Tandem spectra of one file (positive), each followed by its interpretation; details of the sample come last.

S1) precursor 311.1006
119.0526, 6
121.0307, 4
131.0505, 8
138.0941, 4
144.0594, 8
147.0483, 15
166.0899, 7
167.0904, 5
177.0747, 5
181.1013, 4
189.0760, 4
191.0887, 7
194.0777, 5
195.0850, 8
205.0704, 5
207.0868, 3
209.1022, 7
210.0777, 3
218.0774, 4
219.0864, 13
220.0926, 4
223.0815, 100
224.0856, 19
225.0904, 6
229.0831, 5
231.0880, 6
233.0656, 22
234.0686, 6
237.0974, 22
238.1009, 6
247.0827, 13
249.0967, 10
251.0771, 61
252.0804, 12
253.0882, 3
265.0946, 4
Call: Neutral losses: C2H4O2 to 251.0771, CH2O2 + H2O to 247.0827. RT = 4.6 min

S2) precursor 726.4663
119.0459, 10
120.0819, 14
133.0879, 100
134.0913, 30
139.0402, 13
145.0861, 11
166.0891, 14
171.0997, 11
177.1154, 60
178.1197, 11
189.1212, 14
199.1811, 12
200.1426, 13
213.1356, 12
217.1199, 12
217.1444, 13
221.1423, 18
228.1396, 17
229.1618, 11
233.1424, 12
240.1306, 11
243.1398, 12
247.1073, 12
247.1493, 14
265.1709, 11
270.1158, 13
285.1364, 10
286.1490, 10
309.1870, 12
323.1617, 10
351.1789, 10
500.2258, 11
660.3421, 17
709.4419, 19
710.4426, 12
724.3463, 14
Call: Neutral losses: NH3 to 709.4419. By mass alone: 120.0819 C8H10N+. RT = 4.2 min

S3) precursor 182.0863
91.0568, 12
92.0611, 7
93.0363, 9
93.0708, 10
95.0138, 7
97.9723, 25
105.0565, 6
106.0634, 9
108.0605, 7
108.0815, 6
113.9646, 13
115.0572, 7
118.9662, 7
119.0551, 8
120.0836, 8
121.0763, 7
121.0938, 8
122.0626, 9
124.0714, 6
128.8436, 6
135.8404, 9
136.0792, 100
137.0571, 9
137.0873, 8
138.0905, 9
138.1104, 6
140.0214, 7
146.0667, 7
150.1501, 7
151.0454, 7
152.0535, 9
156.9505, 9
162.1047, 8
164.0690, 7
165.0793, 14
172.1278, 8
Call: By mass alone: 108.0815 C7H10N+. Tentative formulas, best first: C6H16NO3S+, score 0.21. RT = 4.8 min

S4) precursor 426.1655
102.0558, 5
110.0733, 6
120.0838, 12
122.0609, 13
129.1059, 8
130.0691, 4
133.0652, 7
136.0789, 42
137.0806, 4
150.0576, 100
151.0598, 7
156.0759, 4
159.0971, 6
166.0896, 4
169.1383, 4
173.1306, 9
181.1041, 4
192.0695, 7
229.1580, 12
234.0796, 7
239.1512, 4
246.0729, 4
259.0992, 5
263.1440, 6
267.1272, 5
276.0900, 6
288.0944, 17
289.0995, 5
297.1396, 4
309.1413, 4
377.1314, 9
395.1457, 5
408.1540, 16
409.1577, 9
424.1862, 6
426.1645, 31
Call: Neutral losses: H2O to 408.1540. By mass alone: 122.0609 C7H8NO+. RT = 3.9 min

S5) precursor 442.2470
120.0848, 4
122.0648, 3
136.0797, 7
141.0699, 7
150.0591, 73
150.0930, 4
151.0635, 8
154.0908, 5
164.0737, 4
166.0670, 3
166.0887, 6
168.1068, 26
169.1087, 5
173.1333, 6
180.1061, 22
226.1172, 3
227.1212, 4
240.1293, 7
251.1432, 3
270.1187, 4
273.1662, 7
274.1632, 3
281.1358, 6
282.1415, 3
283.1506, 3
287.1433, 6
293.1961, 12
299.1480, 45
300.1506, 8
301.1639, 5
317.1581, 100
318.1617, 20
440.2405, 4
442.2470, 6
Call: By mass alone: 173.1333 C13H17+, 141.0699 C11H9+. RT = 4.6 min

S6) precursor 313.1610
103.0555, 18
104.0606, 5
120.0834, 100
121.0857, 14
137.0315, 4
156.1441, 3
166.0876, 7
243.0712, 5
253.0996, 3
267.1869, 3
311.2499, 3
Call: By mass alone: 166.0876 C9H12NO2+, 103.0555 C8H7+. RT = 3.8 min

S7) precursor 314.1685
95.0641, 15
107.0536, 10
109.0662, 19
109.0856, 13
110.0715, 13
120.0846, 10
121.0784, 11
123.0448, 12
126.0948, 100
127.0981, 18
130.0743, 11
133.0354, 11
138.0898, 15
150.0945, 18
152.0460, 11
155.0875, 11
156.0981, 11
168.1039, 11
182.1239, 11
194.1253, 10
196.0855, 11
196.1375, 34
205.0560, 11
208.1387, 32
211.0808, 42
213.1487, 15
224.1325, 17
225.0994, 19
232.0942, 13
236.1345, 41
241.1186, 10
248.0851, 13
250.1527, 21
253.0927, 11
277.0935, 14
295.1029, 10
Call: Neutral losses: CH2O2 + H2O to 250.1527, C5H8O4 to 182.1239. RT = 4.5 min

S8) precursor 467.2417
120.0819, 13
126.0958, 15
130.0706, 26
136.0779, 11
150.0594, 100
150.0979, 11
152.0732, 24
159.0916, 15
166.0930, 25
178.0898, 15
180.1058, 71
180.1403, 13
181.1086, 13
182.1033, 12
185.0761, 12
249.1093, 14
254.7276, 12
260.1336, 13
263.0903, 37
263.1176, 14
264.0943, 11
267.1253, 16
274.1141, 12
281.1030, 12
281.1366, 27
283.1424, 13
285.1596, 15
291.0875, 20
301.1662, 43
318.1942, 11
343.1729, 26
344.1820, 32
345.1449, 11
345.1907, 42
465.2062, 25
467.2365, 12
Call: By mass alone: 159.0916 C10H11N2+, 120.0819 C8H10N+. RT = 4.9 min

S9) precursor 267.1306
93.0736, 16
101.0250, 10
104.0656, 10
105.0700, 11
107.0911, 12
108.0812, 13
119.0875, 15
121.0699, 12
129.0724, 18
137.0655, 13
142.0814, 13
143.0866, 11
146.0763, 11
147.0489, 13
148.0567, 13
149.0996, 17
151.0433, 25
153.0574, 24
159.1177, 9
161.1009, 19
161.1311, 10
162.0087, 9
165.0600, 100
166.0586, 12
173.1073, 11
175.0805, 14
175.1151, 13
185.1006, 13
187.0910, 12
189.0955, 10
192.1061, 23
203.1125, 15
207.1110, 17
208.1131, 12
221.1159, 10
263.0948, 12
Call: By mass alone: 108.0812 C7H10N+. RT = 5.0 min

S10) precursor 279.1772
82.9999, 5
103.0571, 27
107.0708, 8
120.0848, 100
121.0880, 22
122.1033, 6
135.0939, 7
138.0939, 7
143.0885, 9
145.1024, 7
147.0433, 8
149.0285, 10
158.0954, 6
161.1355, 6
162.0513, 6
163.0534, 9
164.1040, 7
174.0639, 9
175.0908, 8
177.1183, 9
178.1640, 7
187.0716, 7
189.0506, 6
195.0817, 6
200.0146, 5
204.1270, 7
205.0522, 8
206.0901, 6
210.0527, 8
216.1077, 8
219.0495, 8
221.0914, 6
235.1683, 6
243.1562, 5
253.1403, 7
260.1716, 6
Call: By mass alone: 145.1024 C11H13+. RT = 4.5 min

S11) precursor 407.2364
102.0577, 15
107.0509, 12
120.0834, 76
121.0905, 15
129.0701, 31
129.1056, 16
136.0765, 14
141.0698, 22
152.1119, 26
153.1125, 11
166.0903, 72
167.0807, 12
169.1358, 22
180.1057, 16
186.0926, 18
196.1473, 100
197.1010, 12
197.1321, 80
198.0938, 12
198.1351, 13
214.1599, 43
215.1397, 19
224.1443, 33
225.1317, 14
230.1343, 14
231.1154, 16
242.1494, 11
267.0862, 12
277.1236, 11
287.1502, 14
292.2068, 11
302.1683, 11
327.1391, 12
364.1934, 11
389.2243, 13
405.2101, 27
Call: Neutral losses: H2O to 389.2243. By mass alone: 141.0698 C11H9+, 136.0765 C8H10NO+, 129.0701 C10H9+. Tentative formulas, best first: C22H35N2O3S+, score 0.17. RT = 3.9 min

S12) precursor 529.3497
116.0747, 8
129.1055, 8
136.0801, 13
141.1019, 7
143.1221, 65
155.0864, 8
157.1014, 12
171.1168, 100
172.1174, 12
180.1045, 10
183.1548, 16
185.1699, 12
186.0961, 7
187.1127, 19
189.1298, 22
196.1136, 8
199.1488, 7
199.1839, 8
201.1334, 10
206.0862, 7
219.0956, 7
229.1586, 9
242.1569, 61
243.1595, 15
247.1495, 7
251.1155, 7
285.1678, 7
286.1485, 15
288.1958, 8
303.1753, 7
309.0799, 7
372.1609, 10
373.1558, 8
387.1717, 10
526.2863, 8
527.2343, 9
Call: By mass alone: 171.1168 C13H15+, 157.1014 C12H13+, 155.0864 C12H11+. RT = 4.3 min

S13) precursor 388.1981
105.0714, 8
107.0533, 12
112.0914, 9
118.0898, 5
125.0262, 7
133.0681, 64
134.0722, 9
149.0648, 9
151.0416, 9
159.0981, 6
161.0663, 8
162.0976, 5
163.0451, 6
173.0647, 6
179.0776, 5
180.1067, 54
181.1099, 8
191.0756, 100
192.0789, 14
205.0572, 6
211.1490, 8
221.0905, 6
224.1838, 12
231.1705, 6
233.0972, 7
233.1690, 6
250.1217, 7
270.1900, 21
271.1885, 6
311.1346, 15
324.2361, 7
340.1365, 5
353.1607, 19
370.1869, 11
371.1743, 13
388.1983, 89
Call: Neutral losses: H2O to 370.1869, H2O + NH3 to 353.1607. RT = 4.6 min

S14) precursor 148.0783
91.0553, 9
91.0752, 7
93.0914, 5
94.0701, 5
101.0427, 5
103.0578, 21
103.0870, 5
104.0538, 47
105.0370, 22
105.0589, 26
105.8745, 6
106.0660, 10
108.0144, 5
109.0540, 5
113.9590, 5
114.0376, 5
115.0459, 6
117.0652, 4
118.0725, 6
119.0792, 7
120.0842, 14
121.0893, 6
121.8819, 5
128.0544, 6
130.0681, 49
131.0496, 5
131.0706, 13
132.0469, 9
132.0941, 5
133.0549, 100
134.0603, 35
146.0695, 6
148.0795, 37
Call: Likely formula C6H13NOS ([M+H]+, ion C6H14NOS+). Estimated probability 0.76. RT = 4.1 min.
Peaks:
  101.0427: C5H9S+ (CH5NO lost)
  103.0578: C5H11S+ (CH3NO lost)
  104.0538: C4H10NS+ (C2H4O lost)
  105.0370: C4H9OS+ (C2H5N lost)
  114.0376: C5H8NS+ (CH6O lost)
  120.0842: C5H14NS+ (CO lost)
  130.0681: C6H12NS+ (H2O lost)
  132.0469: C5H10NOS+ (CH4 lost)
  148.0795: C6H14NOS+ precursor

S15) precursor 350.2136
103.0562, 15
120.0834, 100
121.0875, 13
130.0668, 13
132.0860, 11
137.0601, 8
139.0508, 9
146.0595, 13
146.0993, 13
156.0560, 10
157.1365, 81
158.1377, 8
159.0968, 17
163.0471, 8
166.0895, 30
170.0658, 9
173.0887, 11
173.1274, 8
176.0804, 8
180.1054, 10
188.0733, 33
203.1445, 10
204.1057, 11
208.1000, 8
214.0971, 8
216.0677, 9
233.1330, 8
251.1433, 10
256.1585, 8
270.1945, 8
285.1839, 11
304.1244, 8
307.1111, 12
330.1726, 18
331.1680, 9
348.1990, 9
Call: Tentative composition C20H32NO2S+. This scan alone may not settle the call. Estimated probability 0.70. RT = 4.0 min.
Peaks:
  120.0834: C5H14NS+
  137.0601: C8H9O2+
  146.0595: C9H8NO+
  146.0993: C7H16NS+
  166.0895: C6H16NO2S+
  180.1054: C7H18NO2S+
  188.0733: C8H14NO2S+
  203.1445: C14H19O+
  204.1057: C9H18NO2S+
  285.1839: C19H25O2+ (CH7NS lost)

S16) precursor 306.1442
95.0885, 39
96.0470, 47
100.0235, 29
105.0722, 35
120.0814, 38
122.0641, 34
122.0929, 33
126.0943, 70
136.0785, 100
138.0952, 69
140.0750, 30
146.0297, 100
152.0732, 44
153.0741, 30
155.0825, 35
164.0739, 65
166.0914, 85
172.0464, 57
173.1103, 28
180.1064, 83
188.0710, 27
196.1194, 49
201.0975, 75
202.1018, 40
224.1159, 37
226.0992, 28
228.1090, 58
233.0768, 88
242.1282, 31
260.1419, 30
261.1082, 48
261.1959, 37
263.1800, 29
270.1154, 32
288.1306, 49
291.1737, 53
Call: Neutral losses: CH2O2 + H2O to 242.1282. By mass alone: 120.0814 C8H10N+. Commonly read as 120.0814 (phenylalanine immonium), though other structures fit. RT = 4.2 min

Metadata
Species: Homo sapiens
Acquired on: maXis
Study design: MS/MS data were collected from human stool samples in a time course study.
Run details: method: maXis instrument, MS/MS; material: stool
Title: Human Stool Study from Human Stool
